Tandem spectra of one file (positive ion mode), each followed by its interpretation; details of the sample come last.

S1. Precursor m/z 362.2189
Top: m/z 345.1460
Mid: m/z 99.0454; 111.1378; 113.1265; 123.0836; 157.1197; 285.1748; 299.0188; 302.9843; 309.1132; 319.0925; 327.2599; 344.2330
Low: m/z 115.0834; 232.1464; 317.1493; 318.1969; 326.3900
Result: Ion formula C17H32NO7+; adduct and structure open. This scan alone may not settle the call. Some main peaks are unassigned, so the spectrum may be mixed. Retention time: 122 s.

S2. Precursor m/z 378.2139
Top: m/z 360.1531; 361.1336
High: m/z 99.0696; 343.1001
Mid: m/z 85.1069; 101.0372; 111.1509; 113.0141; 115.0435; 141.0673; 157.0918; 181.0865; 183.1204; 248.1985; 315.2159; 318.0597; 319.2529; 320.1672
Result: Best ion formula, uncertain: C17H32NO8+. This scan alone may not settle the call. Some main peaks are unassigned, so the spectrum may be mixed. Retention time: 92 s.

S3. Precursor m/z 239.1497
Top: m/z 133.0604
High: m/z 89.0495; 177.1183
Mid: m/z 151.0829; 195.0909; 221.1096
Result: Ion formula C10H23O6+; adduct and structure open. This scan alone may not settle the call. Some main peaks are unassigned, so the spectrum may be mixed. Retention time: 144 s.

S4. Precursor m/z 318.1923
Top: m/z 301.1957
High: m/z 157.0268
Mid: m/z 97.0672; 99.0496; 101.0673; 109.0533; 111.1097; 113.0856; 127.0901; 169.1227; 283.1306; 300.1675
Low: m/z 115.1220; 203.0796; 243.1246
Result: Ion formula C15H28NO6+; adduct and structure open. This scan alone may not settle the call. Some main peaks are unassigned, so the spectrum may be mixed. Retention time: 56 s.

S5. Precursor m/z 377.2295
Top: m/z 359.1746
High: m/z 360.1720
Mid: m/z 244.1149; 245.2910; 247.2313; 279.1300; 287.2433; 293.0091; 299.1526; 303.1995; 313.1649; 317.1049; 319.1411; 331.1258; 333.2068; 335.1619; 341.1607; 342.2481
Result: Best ion formula, uncertain: C20H34NaO5+. This scan alone may not settle the call. Some main peaks are unassigned, so the spectrum may be mixed. Retention time: 43 s.

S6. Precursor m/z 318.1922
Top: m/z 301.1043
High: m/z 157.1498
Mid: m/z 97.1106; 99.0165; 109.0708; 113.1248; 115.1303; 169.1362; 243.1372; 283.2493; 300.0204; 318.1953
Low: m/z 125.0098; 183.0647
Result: Ion formula C15H28NO6+; adduct and structure open. This scan alone may not settle the call. Some main peaks are unassigned, so the spectrum may be mixed. Retention time: 94 s.

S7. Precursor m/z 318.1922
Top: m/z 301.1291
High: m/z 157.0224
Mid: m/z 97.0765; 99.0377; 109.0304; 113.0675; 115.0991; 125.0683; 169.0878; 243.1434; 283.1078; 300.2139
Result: Ion formula C15H28NO6+; adduct and structure open. This scan alone may not settle the call. Some main peaks are unassigned, so the spectrum may be mixed. Retention time: 30 s.

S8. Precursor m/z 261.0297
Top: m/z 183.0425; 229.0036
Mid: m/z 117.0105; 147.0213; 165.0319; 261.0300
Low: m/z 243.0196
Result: Reads as metal adduct ion. Retention time: 141 s.

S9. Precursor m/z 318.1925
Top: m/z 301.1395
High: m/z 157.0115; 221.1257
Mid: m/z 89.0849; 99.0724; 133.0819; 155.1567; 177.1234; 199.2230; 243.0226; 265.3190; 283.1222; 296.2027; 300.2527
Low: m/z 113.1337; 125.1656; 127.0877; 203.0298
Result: Ion formula C15H28NO6+; adduct and structure open. This scan alone may not settle the call. Some main peaks are unassigned, so the spectrum may be mixed. Retention time: 131 s.

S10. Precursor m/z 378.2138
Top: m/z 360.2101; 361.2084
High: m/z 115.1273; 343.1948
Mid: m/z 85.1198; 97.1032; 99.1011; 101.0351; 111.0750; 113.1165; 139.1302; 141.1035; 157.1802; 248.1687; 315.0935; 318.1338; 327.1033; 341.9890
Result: Ion formula C17H32NO8+; adduct and structure open. This scan alone may not settle the call. Retention time: 53 s.

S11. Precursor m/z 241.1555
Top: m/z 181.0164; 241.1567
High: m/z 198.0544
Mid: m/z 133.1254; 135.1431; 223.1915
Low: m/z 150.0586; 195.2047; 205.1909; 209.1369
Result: Best ion formula, uncertain: C12H21N2O3+. This scan alone may not settle the call. Retention time: 143 s.

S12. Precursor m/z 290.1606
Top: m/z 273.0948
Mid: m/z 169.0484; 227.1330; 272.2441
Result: Ion formula C13H24NO6+; adduct and structure open. This scan alone may not settle the call. Some main peaks are unassigned, so the spectrum may be mixed. Retention time: 75 s.

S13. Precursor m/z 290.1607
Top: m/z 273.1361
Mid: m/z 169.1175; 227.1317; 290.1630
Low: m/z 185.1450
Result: Ion formula C13H24NO6+; adduct and structure open. This scan alone may not settle the call. Retention time: 136 s.

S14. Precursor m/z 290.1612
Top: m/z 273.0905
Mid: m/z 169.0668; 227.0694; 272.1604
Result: Ion formula C13H24NO6+; adduct and structure open. This scan alone may not settle the call. Some main peaks are unassigned, so the spectrum may be mixed. Retention time: 35 s.

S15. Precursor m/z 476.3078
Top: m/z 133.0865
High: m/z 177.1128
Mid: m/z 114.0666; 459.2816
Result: [M+NH4]+ of C20H42O11, probably decaethylene glycol, OCCOCCOCCOCCOCCOCCOCCOCCOCCOCCO. Likely class: Organooxygen compounds. Retention time: 145 s.
Peak formulas, by exact mass: 459.2816 = C20H43O11+; 177.1128 = C8H17O4+; 133.0865 = C6H13O3+
Possible structures for C20H42O11 [M+NH4]+ (probability): decaethylene glycol, OCCOCCOCCOCCOCCOCCOCCOCCOCCOCCO: 0.86; none of these: 0.14

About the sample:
Organism or sample type: Homo sapiens
Instrument: LTQ Velos ETD
Sample metadata: clinical group: reference population (no known metabolic disease); method: lipidomics LC-MS/MS positive mode; material: cerebrospinal fluid
Study: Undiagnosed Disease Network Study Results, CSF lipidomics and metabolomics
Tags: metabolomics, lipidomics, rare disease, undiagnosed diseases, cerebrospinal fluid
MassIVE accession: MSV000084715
